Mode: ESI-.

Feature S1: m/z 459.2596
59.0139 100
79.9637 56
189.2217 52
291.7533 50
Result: Best ion formula, uncertain: C23H39O9-. This ion alone may not settle the call. RT 20.5 min. Energy setting: 30.

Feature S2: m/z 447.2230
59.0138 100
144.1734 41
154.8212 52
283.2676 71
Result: Best ion formula, uncertain: C21H35O10-. A better scan would help confirm this. Much of the strong signal is not assigned to this ion. RT 20.5 min. Energy setting: 30.

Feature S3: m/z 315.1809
59.0139 100 C2H3O2-
87.0088 37 C3H3O3-
91.0223 72
315.1827 33 C16H27O6- (precursor)
Result: Best ion formula, uncertain: C16H27O6-. A better scan would help confirm this. Confidence 0.88. The spectrum may be mixed. RT 20.5 min. Energy setting: 30.

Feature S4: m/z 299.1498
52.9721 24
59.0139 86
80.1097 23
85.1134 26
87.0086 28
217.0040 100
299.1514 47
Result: Best ion formula, uncertain: C15H23O6-. A better scan would help confirm this. The spectrum may be mixed. RT 20.5 min. Energy setting: 30.

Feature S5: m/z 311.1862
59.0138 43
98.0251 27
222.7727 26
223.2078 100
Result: Composition C17H27O5-; not identified further. A better scan would help confirm this. The spectrum may be mixed. RT 20.5 min. Energy setting: 30.

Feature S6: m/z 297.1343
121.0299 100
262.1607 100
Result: Best ion formula, uncertain: C15H21O6-. A better scan would help confirm this. The spectrum may be mixed. RT 20.5 min. Energy setting: 30.

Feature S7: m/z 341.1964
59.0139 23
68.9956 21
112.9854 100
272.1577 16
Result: Best ion formula, uncertain: C18H29O6-. A better scan would help confirm this. Much of the strong signal is not assigned to this ion. The spectrum may be mixed. RT 20.5 min. Energy setting: 30.

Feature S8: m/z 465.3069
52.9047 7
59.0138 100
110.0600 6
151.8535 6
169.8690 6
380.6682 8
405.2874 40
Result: Mass differences fit C2H4O2 to 405.2874. Candidate ion formulas, none certain: C24H41N4O5- (score 0.11, explains 65%). RT 20.5 min. Energy setting: 30.

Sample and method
Organism or sample type: Caenorhabditis elegans
MS platform: Thermo Orbitrap ID-X Tribrid
Run details: genotype: osm-8(dr170) mutant; time: day 1 adult; material: whole worms (day 1 adults); method: negative mode lipidomics, C18; medium: NGM plates with OP50, 51 mM NaCl; chromatography: Reversed phase; Thermo Accucore Vanquish C18+ UHPLC (100 x 2.1mm, 1.5um)
Study: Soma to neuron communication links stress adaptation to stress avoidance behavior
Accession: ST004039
